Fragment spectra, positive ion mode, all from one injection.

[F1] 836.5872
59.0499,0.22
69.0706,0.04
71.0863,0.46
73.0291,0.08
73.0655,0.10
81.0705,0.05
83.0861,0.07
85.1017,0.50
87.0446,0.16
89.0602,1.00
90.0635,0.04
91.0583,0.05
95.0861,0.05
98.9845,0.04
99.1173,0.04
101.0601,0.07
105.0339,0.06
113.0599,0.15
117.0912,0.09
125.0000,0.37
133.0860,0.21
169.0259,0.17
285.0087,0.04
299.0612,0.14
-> By mass alone: 89.0602 C4H9O2+, 87.0446 C4H7O2+, 85.1017 C6H13+, 83.0861 C6H11+, 73.0291 C3H5O2+, 71.0863 C5H11+, 59.0499 C3H7O+. RT 35.9 min.

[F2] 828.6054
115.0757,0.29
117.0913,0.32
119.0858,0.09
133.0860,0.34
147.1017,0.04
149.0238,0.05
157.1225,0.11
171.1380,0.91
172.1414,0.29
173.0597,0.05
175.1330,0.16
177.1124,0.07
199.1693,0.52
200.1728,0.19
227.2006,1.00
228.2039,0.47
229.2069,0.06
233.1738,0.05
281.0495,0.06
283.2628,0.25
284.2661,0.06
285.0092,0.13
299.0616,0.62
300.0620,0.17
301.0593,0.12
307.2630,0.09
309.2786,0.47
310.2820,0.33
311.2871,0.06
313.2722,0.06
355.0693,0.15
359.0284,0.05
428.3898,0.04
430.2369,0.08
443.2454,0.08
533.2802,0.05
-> Tentatively CCCCCCCCCCCC(=O)OCCOCCOCCOCCOCCOCCOCCOCCOCCOCCOCCOC(=O)CCCCCCC or a related isomer (C42H82O14, [M+NH4]+). A better scan would help confirm this. Confidence 0.67. RT 35.9 min.
Structure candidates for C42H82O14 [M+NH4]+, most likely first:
  CCCCCCCCCCCC(=O)OCCOCCOCCOCCOCCOCCOCCOCCOCCOCCOCCOC(=O)CCCCCCC, p=67%
  none of these, p=33%
Assigned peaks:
  533.2802 C22H45O14+
  443.2454 C26H35O6+
  428.3898 C29H50NO+
  313.2722 C19H37O3+
  309.2786 C20H37O2+
  307.2630 C20H35O2+
  285.0092 C7H9O12+
  283.2628 C18H35O2+
  281.0495 C9H13O10+
  233.1738 C12H25O4+
  227.2006 C14H27O2+
  199.1693 C12H23O2+
  177.1124 C8H17O4+
  175.1330 C9H19O3+
  171.1380 C10H19O2+
  157.1225 C9H17O2+
  147.1017 C7H15O3+
  119.0858 C9H11+
  117.0913 C6H13O2+
  115.0757 C6H11O2+

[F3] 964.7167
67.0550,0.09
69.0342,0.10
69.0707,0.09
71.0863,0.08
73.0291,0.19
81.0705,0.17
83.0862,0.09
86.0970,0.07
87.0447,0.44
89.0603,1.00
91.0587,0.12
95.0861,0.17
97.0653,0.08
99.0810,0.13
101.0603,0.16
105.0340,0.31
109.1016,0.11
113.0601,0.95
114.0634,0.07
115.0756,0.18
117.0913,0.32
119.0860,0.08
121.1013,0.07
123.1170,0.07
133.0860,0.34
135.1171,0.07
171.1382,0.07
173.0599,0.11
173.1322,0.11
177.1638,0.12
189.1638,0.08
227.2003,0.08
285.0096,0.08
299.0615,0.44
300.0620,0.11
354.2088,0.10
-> Best ion formula, uncertain: C48H102NO17+. The call may need more than this one scan. Confidence 0.62. RT 35.9 min.
Structure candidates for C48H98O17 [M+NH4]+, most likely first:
  CCCCCCCCCCOCC(C)OCC(C)OCC(C)OCC(C)OCC(C)OCC(C)OCCOCCOCCOCCOCCOCCOCCOCCOCCOCCO (in silico), p=10%
  none of these, p=90%
Assigned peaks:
  354.2088 C22H28NO3+
  285.0096 C7H9O12+
  227.2003 C14H27O2+
  189.1638 C14H21+
  177.1638 C13H21+
  173.1322 C13H17+
  171.1382 C10H19O2+
  135.1171 C10H15+
  123.1170 C9H15+
  121.1013 C9H13+
  119.0860 C9H11+
  117.0913 C6H13O2+
  115.0756 C6H11O2+
  113.0601 C6H9O2+
  109.1016 C8H13+
  105.0340 C7H5O+
  101.0603 C5H9O2+
  99.0810 C6H11O+
  97.0653 C6H9O+
  95.0861 C7H11+
  89.0603 C4H9O2+
  87.0447 C4H7O2+
  83.0862 C6H11+
  81.0705 C6H9+
  73.0291 C3H5O2+
  71.0863 C5H11+
  69.0707 C5H9+
  69.0342 C4H5O+
  67.0550 C5H7+

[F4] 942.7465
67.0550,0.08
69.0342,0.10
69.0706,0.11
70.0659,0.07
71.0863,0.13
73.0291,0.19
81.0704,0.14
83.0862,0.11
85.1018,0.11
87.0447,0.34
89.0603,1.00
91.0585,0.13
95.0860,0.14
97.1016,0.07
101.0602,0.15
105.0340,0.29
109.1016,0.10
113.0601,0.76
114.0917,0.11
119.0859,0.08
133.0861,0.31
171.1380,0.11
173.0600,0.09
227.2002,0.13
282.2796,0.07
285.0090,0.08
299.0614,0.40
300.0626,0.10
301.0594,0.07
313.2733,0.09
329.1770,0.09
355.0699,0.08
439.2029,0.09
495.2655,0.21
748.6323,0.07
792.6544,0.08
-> By mass alone: 97.1016 C7H13+, 89.0603 C4H9O2+, 87.0447 C4H7O2+, 85.1018 C6H13+, 83.0862 C6H11+, 73.0291 C3H5O2+, 71.0863 C5H11+, 70.0659 C4H8N+, 69.0706 C5H9+, 67.0550 C5H7+. RT 35.9 min.

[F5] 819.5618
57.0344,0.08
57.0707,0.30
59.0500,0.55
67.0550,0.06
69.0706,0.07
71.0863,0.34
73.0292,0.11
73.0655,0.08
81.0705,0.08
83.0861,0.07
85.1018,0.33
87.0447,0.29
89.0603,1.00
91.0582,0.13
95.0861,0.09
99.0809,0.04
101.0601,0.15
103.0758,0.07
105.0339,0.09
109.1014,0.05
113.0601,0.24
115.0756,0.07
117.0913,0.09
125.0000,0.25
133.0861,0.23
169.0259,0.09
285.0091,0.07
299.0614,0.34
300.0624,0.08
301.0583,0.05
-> By mass alone: 89.0603 C4H9O2+, 87.0447 C4H7O2+, 85.1018 C6H13+, 83.0861 C6H11+, 81.0705 C6H9+, 73.0292 C3H5O2+, 71.0863 C5H11+, 69.0706 C5H9+, 67.0550 C5H7+, 59.0500 C3H7O+, 57.0707 C4H9+, 57.0344 C3H5O+. RT 35.9 min.

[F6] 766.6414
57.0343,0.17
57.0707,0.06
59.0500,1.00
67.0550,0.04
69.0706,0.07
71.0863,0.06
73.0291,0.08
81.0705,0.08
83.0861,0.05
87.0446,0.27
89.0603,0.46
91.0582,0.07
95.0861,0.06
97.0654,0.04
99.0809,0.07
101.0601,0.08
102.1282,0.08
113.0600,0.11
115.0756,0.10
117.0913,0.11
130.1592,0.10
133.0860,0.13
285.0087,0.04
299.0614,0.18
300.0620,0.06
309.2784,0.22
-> By mass alone: 130.1592 C8H20N+, 102.1282 C6H16N+, 89.0603 C4H9O2+, 87.0446 C4H7O2+, 83.0861 C6H11+, 73.0291 C3H5O2+, 71.0863 C5H11+, 69.0706 C5H9+, 59.0500 C3H7O+, 57.0707 C4H9+, 57.0343 C3H5O+. RT 35.9 min.

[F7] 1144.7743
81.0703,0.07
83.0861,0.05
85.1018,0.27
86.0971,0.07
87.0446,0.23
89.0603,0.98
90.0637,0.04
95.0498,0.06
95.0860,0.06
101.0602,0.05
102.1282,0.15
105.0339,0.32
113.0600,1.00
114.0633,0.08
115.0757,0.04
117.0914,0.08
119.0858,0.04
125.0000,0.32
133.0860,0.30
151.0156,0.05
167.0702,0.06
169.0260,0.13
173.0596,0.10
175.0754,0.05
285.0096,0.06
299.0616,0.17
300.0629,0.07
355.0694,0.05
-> By mass alone: 102.1282 C6H16N+, 89.0603 C4H9O2+, 87.0446 C4H7O2+, 86.0971 C5H12N+, 85.1018 C6H13+, 83.0861 C6H11+. RT 35.9 min.

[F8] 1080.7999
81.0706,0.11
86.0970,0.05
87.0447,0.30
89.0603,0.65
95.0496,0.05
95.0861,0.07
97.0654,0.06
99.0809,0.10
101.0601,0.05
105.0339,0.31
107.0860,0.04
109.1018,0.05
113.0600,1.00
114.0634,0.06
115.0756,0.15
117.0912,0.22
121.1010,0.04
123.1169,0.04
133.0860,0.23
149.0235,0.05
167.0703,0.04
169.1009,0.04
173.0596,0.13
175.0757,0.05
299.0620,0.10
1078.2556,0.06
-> By mass alone: 89.0603 C4H9O2+, 87.0447 C4H7O2+, 86.0970 C5H12N+, 81.0706 C6H9+. RT 36.0 min.

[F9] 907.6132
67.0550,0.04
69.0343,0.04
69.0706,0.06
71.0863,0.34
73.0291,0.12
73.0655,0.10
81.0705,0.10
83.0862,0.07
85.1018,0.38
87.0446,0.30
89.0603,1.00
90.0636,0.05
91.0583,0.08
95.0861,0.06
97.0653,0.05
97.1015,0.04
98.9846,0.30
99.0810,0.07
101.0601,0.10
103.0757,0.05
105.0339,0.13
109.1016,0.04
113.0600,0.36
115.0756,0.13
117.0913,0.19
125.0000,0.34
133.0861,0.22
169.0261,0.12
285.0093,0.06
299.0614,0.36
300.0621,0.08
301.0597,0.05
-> Best ion formula, uncertain: C44H92O16P+. Another ion of the same compound would help confirm this. Confidence 0.76. RT 36.0 min.
Assigned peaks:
  301.0597 C12H13O9+
  169.0261 C4H10O5P+
  125.0000 C2H6O4P+
  117.0913 C6H13O2+
  115.0756 C6H11O2+
  113.0600 C6H9O2+
  109.1016 C8H13+
  105.0339 C7H5O+
  103.0757 C5H11O2+
  101.0601 C5H9O2+
  99.0810 C6H11O+
  98.9846 H4O4P+
  97.1015 C7H13+
  97.0653 C6H9O+
  95.0861 C7H11+
  89.0603 C4H9O2+
  87.0446 C4H7O2+
  85.1018 C6H13+
  83.0862 C6H11+
  81.0705 C6H9+
  73.0655 C4H9O+
  73.0291 C3H5O2+
  71.0863 C5H11+
  69.0706 C5H9+
  69.0343 C4H5O+
  67.0550 C5H7+

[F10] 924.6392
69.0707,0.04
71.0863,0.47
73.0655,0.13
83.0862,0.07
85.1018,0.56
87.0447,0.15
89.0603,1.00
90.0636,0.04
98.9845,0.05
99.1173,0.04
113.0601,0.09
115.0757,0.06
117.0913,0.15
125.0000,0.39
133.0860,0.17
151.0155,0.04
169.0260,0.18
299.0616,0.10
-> Tentatively CCCCCCCCCCOCCOCCOCCOCCOCCOCCOP(=O)(O)OCCOCCOCCOCCOCCOCCOCCCCCCCCCC or a related isomer (C44H91O16P, [M+NH4]+). Confidence 0.51. RT 36.0 min.
Structure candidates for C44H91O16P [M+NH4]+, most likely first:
  CCCCCCCCCCOCCOCCOCCOCCOCCOCCOP(=O)(O)OCCOCCOCCOCCOCCOCCOCCCCCCCCCC, p=37%
  none of these, p=63%
Assigned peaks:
  169.0260 C4H10O5P+
  151.0155 C4H8O4P+
  125.0000 C2H6O4P+
  117.0913 C6H13O2+
  115.0757 C6H11O2+
  113.0601 C6H9O2+
  99.1173 C7H15+
  98.9845 H4O4P+
  89.0603 C4H9O2+
  87.0447 C4H7O2+
  85.1018 C6H13+
  83.0862 C6H11+
  73.0655 C4H9O+
  71.0863 C5H11+
  69.0707 C5H9+

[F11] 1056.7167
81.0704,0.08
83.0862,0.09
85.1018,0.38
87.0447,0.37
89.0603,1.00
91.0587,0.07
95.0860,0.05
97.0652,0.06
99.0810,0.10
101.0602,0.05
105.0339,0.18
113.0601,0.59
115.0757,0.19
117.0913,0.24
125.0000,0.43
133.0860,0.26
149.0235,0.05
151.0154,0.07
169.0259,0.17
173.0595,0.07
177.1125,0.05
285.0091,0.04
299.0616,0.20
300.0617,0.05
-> By mass alone: 89.0603 C4H9O2+, 87.0447 C4H7O2+, 85.1018 C6H13+, 83.0862 C6H11+. RT 36.0 min.

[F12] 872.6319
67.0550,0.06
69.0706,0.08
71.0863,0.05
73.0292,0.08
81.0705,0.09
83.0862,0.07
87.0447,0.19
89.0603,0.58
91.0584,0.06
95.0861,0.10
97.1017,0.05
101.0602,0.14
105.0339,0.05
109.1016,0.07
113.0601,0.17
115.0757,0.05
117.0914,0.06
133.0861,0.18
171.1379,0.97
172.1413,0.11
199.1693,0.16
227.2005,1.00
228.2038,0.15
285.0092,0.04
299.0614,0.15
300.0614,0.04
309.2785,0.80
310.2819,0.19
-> Best ion formula, uncertain: C44H90NO15+. The call may need more than this one scan. Confidence 0.63. RT 36.0 min.
Structure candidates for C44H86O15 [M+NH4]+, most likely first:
  CCCCCCCCC=CCCCCCCCC(=O)OCCOCCOCCOCCOCCOCCOCCOCCOCCOCCOCCOCCOCCO (in silico), p=11%
  none of these, p=89%
Assigned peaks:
  309.2785 C20H37O2+
  285.0092 C7H9O12+
  227.2005 C14H27O2+
  199.1693 C12H23O2+
  171.1379 C10H19O2+
  117.0914 C6H13O2+
  115.0757 C6H11O2+
  113.0601 C6H9O2+
  109.1016 C8H13+
  105.0339 C7H5O+
  101.0602 C5H9O2+
  97.1017 C7H13+
  95.0861 C7H11+
  89.0603 C4H9O2+
  87.0447 C4H7O2+
  83.0862 C6H11+
  81.0705 C6H9+
  73.0292 C3H5O2+
  71.0863 C5H11+
  69.0706 C5H9+
  67.0550 C5H7+

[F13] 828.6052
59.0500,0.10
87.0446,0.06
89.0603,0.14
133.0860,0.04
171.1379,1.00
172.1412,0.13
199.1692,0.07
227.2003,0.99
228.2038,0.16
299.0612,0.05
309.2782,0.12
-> Tentatively CCCCCCCCCCCC(=O)OCCOCCOCCOCCOCCOCCOCCOCCOCCOCCOCCOC(=O)CCCCCCC or a related isomer (C42H82O14, [M+NH4]+). Likely class: Glycerolipids. Confidence 0.53. RT 36.0 min.
Structure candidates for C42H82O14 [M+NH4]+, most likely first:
  CCCCCCCCCCCC(=O)OCCOCCOCCOCCOCCOCCOCCOCCOCCOCCOCCOC(=O)CCCCCCC, p=43%
  none of these, p=57%
Assigned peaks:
  309.2782 C20H37O2+
  227.2003 C14H27O2+
  199.1692 C12H23O2+
  171.1379 C10H19O2+
  89.0603 C4H9O2+
  87.0446 C4H7O2+
  59.0500 C3H7O+

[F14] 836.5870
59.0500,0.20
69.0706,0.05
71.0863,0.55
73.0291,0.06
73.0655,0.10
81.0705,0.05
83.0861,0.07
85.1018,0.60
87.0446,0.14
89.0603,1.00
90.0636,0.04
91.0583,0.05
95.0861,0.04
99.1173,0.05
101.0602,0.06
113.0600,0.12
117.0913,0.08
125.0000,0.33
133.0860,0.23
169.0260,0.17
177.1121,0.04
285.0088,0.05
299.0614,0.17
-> By mass alone: 99.1173 C7H15+, 89.0603 C4H9O2+, 87.0446 C4H7O2+, 85.1018 C6H13+, 83.0861 C6H11+, 73.0291 C3H5O2+, 71.0863 C5H11+, 59.0500 C3H7O+. RT 36.0 min.

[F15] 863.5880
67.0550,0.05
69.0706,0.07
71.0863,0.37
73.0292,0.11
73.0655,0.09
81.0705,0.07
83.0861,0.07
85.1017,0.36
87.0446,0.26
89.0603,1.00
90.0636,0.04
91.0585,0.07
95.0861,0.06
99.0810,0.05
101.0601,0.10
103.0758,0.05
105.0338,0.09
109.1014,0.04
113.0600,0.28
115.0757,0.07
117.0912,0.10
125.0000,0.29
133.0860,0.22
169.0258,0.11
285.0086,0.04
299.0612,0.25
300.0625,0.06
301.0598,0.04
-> By mass alone: 89.0603 C4H9O2+, 87.0446 C4H7O2+, 85.1017 C6H13+, 83.0861 C6H11+, 81.0705 C6H9+, 73.0292 C3H5O2+, 71.0863 C5H11+, 69.0706 C5H9+. RT 36.1 min.

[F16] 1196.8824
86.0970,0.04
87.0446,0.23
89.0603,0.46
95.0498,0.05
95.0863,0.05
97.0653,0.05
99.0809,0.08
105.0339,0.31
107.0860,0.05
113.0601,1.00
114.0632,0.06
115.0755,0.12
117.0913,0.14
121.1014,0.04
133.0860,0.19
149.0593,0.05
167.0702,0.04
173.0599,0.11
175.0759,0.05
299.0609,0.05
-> By mass alone: 89.0603 C4H9O2+, 87.0446 C4H7O2+. RT 36.1 min.

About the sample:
Organism: Theonella swinhoei
MS platform: Q Exactive
Strain: yellow chemotype
Data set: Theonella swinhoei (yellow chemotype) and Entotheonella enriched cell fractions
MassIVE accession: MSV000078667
